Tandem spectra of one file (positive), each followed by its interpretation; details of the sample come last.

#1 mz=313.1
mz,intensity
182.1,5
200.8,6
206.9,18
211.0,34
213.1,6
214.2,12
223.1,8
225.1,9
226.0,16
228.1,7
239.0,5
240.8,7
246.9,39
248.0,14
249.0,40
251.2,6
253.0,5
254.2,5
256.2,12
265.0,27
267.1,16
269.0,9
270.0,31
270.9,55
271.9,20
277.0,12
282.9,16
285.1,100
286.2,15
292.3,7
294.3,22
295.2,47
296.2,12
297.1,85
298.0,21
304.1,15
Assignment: Likely multiply charged ion. Another ion of the same compound would help confirm this. tR 1061 s. Energy setting: 35.

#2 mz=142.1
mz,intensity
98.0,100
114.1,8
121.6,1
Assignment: Ion formula probably C6H12N3O+. A better scan would help confirm this. tR 1049 s. Energy setting: 35.

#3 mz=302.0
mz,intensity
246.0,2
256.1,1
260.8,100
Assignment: Likely inorganic or metal-containing ion. A better scan would help confirm this. tR 1064 s. Energy setting: 35.

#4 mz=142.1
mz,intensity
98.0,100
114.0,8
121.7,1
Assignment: Ion formula probably C6H12N3O+. A better scan would help confirm this. tR 1043 s. Energy setting: 35.

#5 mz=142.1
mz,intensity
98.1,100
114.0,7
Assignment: Ion formula probably C6H12N3O+. A better scan would help confirm this. tR 1059 s. Energy setting: 35.

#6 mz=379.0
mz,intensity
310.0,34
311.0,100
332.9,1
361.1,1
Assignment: Likely inorganic or metal-containing ion. A better scan would help confirm this. tR 1025 s. Energy setting: 35.

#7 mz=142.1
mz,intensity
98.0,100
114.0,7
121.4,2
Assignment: Ion formula probably C6H12N3O+. A better scan would help confirm this. tR 1016 s. Energy setting: 35.

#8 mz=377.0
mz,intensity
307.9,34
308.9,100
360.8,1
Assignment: Likely inorganic or metal-containing ion. A better scan would help confirm this. tR 1023 s. Energy setting: 35.

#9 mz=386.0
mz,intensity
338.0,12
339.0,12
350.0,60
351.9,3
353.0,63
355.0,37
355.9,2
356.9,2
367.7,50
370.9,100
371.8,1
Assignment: Likely inorganic or metal-containing ion. tR 1065 s. Energy setting: 35.

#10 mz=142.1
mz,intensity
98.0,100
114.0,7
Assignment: Ion formula probably C6H12N3O+. A better scan would help confirm this. tR 1041 s. Energy setting: 35.

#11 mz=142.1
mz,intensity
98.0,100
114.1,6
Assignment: Ion formula probably C6H12N3O+. tR 1004 s. Energy setting: 35.

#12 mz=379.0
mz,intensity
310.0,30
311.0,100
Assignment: Likely inorganic or metal-containing ion. A better scan would help confirm this. tR 998 s. Energy setting: 35.

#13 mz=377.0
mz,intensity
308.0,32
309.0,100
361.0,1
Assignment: Likely inorganic or metal-containing ion. A better scan would help confirm this. tR 1033 s. Energy setting: 35.

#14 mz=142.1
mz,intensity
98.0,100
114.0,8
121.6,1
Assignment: Ion formula probably C6H12N3O+. A better scan would help confirm this. tR 1044 s. Energy setting: 35.

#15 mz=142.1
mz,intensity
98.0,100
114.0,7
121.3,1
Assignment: Ion formula probably C6H12N3O+. A better scan would help confirm this. tR 1014 s. Energy setting: 35.

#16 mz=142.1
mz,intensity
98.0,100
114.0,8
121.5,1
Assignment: Ion formula probably C6H12N3O+. A better scan would help confirm this. tR 1065 s. Energy setting: 35.

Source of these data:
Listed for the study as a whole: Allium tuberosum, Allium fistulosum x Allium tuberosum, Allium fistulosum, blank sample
MS platform: LTQ-FT (Thermo Fisher Scientific)
Run details: cultivar: Nissatonegi; tissue: leaf; organism: Allium fistulosum
Data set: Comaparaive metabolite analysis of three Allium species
